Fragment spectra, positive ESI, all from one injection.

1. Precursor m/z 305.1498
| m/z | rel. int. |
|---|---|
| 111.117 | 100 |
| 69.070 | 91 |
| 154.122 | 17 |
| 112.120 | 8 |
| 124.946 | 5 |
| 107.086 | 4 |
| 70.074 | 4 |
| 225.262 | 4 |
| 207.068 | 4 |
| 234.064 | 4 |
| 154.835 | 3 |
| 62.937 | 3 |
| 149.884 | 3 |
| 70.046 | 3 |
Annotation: Candidate ion formulas, none certain: C16H21N2O4+ (62% of fragment height). Low-mass fragments fit 111.117 C8H15+, 69.070 C5H9+. Retention time: 4.0 min.

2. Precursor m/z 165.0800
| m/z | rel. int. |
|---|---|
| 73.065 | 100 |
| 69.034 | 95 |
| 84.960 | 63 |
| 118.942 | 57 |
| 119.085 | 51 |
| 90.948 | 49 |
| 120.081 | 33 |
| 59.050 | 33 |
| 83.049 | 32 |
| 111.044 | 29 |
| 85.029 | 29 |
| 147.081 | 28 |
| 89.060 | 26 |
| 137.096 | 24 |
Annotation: Low-mass fragments fit 120.081 C8H10N+, 119.085 C9H11+, 111.044 C6H7O2+, 73.065 C4H9O+, 59.050 C3H7O+. Possible markers: 120.081 (phenylalanine immonium). Retention time: 4.1 min.

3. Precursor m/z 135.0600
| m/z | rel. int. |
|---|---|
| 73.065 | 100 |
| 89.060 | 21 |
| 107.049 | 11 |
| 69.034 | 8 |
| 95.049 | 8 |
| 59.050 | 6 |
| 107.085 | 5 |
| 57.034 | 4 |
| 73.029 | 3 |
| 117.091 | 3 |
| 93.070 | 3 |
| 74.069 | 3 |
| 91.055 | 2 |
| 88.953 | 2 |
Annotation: Low-mass fragments fit 73.065 C4H9O+, 59.050 C3H7O+. Retention time: 4.1 min.

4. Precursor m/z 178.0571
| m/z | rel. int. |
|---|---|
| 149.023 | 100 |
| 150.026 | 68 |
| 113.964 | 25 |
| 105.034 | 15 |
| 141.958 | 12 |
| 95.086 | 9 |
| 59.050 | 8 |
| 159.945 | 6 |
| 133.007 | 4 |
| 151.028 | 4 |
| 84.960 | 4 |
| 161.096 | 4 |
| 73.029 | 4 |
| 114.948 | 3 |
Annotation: Mass differences fit C2H4 to 150.026. Retention time: 4.2 min.

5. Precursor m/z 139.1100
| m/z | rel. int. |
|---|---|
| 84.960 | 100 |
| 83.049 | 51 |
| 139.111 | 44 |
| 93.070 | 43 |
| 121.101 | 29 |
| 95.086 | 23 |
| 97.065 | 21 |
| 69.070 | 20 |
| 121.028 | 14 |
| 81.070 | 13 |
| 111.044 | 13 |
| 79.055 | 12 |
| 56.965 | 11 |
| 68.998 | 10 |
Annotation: Mass differences fit H2O to 121.101. Low-mass fragments fit 121.101 C9H13+, 97.065 C6H9O+, 95.086 C7H11+, 93.070 C7H9+, 81.070 C6H9+, 79.055 C6H7+, 69.070 C5H9+. Retention time: 4.2 min.

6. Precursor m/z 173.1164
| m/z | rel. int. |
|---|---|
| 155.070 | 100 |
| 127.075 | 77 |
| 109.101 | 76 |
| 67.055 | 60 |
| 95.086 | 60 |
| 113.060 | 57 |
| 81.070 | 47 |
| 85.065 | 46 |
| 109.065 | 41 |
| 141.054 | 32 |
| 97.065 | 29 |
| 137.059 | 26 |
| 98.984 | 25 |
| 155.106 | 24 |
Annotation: C9H17O3+; most likely C9H16O3 as [M+H]+. No structure assigned. Retention time: 4.3 min.
Assigned peaks: 67.055: C5H7+; 81.070: C6H9+ loss of C3H8O3; 85.065: C5H9O+ loss of C4H8O2; 95.086: C7H11+ loss of C2H6O3; 97.065: C6H9O+ loss of C3H8O2; 109.065: C7H9O+ loss of C2H8O2; 109.101: C8H13+ loss of CH2O2 + H2O; 113.060: C6H9O2+ loss of C3H8O; 127.075: C7H11O2+ loss of C2H6O; 155.106: C9H15O2+ loss of H2O

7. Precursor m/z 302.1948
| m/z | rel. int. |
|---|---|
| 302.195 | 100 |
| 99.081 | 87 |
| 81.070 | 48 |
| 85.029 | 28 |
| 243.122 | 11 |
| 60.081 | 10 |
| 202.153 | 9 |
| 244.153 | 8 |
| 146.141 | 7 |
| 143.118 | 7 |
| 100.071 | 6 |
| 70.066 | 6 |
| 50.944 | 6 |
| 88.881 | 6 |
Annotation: C15H28NO5+; most likely C15H27NO5 as [M+H]+. No structure assigned. Retention time: 4.3 min.
Assigned peaks: 60.081: C3H10N+; 70.066: C4H8N+; 81.070: C6H9+; 85.029: C4H5O2+; 99.081: C6H11O+; 243.122: C12H19O5+ loss of C3H9N; 244.153: C12H22NO4+ loss of C3H6O; 302.195: C15H28NO5+ (precursor)

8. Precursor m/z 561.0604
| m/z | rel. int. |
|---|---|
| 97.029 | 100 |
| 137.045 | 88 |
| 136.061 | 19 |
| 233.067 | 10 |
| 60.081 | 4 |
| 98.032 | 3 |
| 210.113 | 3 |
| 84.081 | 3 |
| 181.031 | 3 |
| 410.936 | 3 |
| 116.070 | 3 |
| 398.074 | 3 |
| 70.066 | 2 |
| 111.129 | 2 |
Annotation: Tentative composition C15H23N4O15P2+. Likely class: Purine nucleotides. Retention time: 4.4 min.
Assigned peaks: 60.081: C3H10N+; 97.029: C5H5O2+; 136.061: C4H10NO4+; 137.045: C5H5N4O+; 233.067: C10H9N4O3+

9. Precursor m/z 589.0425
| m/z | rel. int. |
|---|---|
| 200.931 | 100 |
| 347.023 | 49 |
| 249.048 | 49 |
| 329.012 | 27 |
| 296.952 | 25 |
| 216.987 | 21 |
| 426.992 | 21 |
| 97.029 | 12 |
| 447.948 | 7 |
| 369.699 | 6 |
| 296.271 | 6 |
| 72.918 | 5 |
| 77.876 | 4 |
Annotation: Tentatively Uridine diphosphate glucose, O=c1nc(O)ccn1C1OC(COP(=O)(O)OP(=O)(O)OC2OC(CO)C(O)C(O)C2O)C(O)C1O or a related isomer (C15H24N2O17P2, [M+Na]+). Likely class: Pyrimidine nucleotides. Retention time: 4.4 min.
Assigned peaks: 97.029: C5H5O2+; 216.987: C5H7NaO6P+; 426.992: C9H14N2NaO12P2+
Ranked candidates for C15H24N2O17P2 [M+Na]+: Uridine diphosphate glucose, O=c1nc(O)ccn1C1OC(COP(=O)(O)OP(=O)(O)OC2OC(CO)C(O)C(O)C2O)C(O)C1O, p=59%; O=c1ccn(C2OC(COP(=O)(O)OP(=O)(O)OC3OC(C(O)CO)C(O)C3O)C(O)C2O)c(=O)[nH]1, p=5%; O=CC(O)C(O)C(O)C(CO)OP(=O)(OCC1OC(n2ccc(=O)[nH]c2=O)C(O)C1O)OP(=O)(O)O, p=3%; not listed, p=33%

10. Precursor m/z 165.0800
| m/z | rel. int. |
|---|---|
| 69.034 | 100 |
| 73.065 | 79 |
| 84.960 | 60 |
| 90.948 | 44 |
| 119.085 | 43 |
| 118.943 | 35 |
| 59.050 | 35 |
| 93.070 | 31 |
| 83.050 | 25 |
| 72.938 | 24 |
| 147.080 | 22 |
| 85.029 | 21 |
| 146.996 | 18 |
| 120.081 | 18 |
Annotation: Low-mass fragments fit 120.081 C8H10N+, 119.085 C9H11+, 93.070 C7H9+, 73.065 C4H9O+, 59.050 C3H7O+. Possible markers: 120.081 (phenylalanine immonium). Retention time: 4.7 min.

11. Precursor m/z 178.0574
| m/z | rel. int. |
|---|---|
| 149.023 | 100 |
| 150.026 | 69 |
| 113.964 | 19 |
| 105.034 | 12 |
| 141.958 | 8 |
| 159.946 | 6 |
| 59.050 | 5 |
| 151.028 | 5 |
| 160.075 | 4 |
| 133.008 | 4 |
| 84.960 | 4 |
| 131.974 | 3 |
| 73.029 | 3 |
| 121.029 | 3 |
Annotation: Mass differences fit C2H4 to 150.026. Low-mass fragments fit 59.050 C3H7O+. Retention time: 4.7 min.

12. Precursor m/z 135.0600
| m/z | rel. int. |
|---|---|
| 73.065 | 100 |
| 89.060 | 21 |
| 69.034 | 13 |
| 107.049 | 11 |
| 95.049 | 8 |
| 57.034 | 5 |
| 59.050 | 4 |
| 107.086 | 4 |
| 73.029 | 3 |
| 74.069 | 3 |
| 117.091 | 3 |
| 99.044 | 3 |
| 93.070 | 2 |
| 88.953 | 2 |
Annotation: Low-mass fragments fit 73.065 C4H9O+. Retention time: 4.9 min.

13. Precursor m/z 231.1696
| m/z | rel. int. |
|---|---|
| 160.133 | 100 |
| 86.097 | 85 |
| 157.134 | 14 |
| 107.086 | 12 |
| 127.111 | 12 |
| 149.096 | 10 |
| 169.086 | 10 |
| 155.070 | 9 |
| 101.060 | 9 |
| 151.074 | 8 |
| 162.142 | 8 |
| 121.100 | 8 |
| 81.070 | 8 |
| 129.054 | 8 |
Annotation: C11H23N2O3+; most likely C11H22N2O3 as [M+H]+. No structure assigned. Likely class: Carboxylic acids and derivatives. Retention time: 4.9 min.
Assigned peaks: 81.070: C6H9+; 86.097: C5H12N+; 101.060: C5H9O2+; 107.086: C8H11+; 127.111: C8H15O+; 129.054: C6H9O3+; 149.096: C10H13O+ loss of CH10N2O2; 157.134: C8H17N2O+ loss of C3H6O2; 160.133: C8H18NO2+ loss of C3H5NO

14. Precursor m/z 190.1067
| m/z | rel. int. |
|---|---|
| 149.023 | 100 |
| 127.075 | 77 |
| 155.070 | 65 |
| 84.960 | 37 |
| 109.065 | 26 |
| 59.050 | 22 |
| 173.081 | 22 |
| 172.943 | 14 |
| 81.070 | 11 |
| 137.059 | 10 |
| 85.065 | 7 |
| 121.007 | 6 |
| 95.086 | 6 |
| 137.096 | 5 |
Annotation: C8H16NO4+; most likely C8H12O4 as [M+NH4]+. No structure assigned. This scan alone may not settle the call. Retention time: 4.9 min.
Assigned peaks: 59.050: C3H7O+; 81.070: C6H9+; 85.065: C5H9O+; 95.086: C7H11+ loss of CH5NO4; 109.065: C7H9O+ loss of CH7NO3; 127.075: C7H11O2+ loss of CH5NO2; 137.059: C8H9O2+ loss of 2 H2O + NH3; 155.070: C8H11O3+ loss of H2O + NH3; 173.081: C8H13O4+ loss of NH3

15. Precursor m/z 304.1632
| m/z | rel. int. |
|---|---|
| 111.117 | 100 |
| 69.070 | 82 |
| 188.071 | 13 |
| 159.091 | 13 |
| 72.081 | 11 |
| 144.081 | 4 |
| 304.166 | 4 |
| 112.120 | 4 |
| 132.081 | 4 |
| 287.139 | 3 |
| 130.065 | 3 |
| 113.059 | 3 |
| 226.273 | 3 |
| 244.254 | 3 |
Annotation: Candidate ion formulas, none certain: C16H22N3O3+ (81% of fragment height); C12H28NNaO4P+ (73% of fragment height). The first would be C16H21N3O3 as [M+H]+. Assuming C16H22N3O3+: assigned ions: 188.071 C11H10NO2+, 159.091 C10H11N2+, 144.081 C10H10N+, 111.117 C8H15+, 72.081 C4H10N+, 69.070 C5H9+. Retention time: 5.0 min.

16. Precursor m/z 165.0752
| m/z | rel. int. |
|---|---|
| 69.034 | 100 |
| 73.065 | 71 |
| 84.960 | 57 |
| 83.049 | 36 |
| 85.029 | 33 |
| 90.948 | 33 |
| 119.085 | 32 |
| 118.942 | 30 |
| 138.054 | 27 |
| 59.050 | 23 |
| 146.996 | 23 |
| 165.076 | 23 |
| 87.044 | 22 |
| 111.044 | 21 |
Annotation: Mass differences fit 3 H2O to 111.044. Low-mass fragments fit 87.044 C4H7O2+, 73.065 C4H9O+, 59.050 C3H7O+. Retention time: 5.0 min.

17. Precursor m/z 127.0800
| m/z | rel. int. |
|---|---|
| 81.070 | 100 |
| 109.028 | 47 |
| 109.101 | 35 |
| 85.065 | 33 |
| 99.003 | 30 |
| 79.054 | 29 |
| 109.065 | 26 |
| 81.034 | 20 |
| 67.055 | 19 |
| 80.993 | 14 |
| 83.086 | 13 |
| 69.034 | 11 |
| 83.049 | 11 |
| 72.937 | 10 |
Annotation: No annotation. Retention time: 5.0 min.

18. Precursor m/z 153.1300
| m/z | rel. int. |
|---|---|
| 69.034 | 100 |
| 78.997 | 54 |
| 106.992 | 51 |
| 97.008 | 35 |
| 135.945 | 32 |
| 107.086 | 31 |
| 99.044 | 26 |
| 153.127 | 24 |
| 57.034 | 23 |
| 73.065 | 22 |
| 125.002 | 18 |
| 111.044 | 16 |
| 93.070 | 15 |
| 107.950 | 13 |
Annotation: Low-mass fragments fit 57.034 C3H5O+. Retention time: 5.1 min.

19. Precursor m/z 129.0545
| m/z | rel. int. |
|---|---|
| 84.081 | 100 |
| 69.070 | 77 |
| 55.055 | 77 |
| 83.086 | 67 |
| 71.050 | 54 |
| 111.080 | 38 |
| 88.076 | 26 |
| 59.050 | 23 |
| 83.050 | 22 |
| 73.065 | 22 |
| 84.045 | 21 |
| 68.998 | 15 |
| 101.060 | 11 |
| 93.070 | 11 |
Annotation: Mass differences fit CO to 101.060, CH2O2 to 83.050, C2H2O3 to 55.055. Low-mass fragments fit 101.060 C5H9O2+, 84.045 C4H6NO+, 83.050 C5H7O+, 73.065 C4H9O+, 71.050 C4H7O+, 69.070 C5H9+, 59.050 C3H7O+. Possible markers: 84.045 (glutamate or glutamine fragment). Retention time: 5.1 min.

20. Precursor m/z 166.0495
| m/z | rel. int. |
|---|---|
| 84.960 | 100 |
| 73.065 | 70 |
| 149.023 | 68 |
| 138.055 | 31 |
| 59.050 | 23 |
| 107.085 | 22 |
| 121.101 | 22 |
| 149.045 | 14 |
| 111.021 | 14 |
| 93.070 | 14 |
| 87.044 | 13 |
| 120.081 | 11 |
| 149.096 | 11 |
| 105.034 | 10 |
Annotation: Tentative composition C8H8NO3+. This ion alone may not settle the call. Much of the strong signal is not assigned to this ion. Retention time: 5.2 min.

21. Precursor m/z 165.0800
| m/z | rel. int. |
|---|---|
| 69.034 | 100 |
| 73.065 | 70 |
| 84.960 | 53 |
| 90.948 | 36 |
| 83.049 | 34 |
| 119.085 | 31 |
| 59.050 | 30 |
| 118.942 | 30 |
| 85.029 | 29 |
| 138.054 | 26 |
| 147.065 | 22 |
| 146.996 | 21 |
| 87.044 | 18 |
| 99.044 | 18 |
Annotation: Low-mass fragments fit 119.085 C9H11+, 99.044 C5H7O2+, 73.065 C4H9O+, 59.050 C3H7O+. Retention time: 5.3 min.

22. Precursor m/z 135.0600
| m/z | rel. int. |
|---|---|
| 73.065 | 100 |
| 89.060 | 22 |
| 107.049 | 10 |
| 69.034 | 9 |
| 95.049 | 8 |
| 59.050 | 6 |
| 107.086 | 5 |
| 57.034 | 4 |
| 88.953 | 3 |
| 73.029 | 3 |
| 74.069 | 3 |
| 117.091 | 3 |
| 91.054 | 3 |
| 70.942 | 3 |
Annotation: Low-mass fragments fit 73.065 C4H9O+, 59.050 C3H7O+. Retention time: 5.4 min.

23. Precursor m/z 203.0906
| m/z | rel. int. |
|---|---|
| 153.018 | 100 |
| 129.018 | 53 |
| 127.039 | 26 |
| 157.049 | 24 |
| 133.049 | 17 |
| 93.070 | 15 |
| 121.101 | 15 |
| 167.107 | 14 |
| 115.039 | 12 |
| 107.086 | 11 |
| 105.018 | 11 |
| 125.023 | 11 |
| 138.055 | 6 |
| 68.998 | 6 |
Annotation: Tentative composition C9H15O5+. Retention time: 5.4 min.
Assigned peaks: 68.998: C3HO2+; 93.070: C7H9+; 105.018: C3H5O4+ loss of C6H10O; 107.086: C8H11+ loss of CH4O5; 115.039: C5H7O3+ loss of C4H8O2; 125.023: C6H5O3+ loss of C3H10O2; 127.039: C6H7O3+ loss of C3H8O2; 129.018: C5H5O4+ loss of C4H10O; 133.049: C5H9O4+ loss of C4H6O; 157.049: C7H9O4+ loss of C2H6O
Ranked candidates for C9H14O5 [M+H]+: diethyl 2-acetylpropanedioate, CCOC(=O)C(C(C)=O)C(=O)OCC, p=21%; not listed, p=79%

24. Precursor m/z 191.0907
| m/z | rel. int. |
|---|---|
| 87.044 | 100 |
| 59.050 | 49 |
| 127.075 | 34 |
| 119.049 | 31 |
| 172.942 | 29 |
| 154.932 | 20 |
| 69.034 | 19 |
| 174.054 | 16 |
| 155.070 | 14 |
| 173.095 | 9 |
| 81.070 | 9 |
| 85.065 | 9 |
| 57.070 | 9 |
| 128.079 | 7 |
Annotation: C8H15O5+; most likely C8H14O5 as [M+H]+. No structure assigned. Retention time: 5.5 min.
Assigned peaks: 57.070: C4H9+; 59.050: C3H7O+; 69.034: C4H5O+; 81.070: C6H9+; 85.065: C5H9O+; 87.044: C4H7O2+; 119.049: C8H7O+ loss of H8O4; 127.075: C7H11O2+ loss of CH2O2 + H2O; 155.070: C8H11O3+ loss of 2 H2O

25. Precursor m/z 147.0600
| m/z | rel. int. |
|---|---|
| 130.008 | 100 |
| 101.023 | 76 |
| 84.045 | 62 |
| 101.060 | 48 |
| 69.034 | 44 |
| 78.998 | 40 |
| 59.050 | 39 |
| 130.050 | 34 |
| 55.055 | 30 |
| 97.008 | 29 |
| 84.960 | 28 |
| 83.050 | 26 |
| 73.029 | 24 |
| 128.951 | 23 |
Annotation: Mass differences fit C5H8 to 78.998. Low-mass fragments fit 84.045 C4H6NO+, 83.050 C5H7O+, 69.034 C4H5O+, 59.050 C3H7O+, 55.055 C4H7+. Possible markers: 84.045 (glutamate or glutamine fragment). Retention time: 5.6 min.

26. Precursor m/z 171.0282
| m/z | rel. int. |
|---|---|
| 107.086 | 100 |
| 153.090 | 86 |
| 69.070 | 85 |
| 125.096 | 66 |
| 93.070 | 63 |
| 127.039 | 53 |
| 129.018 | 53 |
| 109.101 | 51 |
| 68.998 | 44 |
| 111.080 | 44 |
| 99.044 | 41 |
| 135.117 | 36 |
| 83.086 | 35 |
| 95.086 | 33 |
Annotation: C7H7O5+; most likely C7H6O5 as [M+H]+. No structure assigned. Much of the strong signal is not assigned to this ion. Retention time: 5.6 min.

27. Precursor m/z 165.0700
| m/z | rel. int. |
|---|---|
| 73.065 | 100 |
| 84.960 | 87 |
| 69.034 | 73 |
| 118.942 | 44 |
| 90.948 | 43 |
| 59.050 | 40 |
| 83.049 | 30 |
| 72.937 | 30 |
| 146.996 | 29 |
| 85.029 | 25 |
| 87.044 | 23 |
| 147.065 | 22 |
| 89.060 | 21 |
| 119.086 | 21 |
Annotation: Low-mass fragments fit 89.060 C4H9O2+, 87.044 C4H7O2+, 73.065 C4H9O+, 59.050 C3H7O+. Possible markers: 89.060 (polyethylene glycol unit). Retention time: 5.8 min.

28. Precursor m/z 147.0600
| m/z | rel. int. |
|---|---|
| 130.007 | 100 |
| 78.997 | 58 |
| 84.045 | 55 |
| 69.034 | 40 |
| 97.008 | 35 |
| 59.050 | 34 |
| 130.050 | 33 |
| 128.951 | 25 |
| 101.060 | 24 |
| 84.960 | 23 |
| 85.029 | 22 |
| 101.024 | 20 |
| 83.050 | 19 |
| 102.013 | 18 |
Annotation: Mass differences fit C5H8 to 78.997. Low-mass fragments fit 84.045 C4H6NO+, 83.050 C5H7O+, 69.034 C4H5O+, 59.050 C3H7O+. Possible markers: 84.045 (glutamate or glutamine fragment). Retention time: 6.0 min.

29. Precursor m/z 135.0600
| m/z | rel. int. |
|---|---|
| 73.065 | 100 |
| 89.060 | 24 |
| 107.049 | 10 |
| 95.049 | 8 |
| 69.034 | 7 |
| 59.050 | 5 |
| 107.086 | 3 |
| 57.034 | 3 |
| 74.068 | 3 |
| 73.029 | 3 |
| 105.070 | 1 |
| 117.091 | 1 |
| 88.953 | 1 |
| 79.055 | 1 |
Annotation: Low-mass fragments fit 73.065 C4H9O+. Retention time: 6.1 min.

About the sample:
Listed for the study as a whole: Bacteria, Fungi
Mass spectrometer: Q Exactive Plus
Setting: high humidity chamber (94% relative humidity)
Material: building material coupon swab
Project: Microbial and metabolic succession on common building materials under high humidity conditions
Keywords: metabolomics, built environment
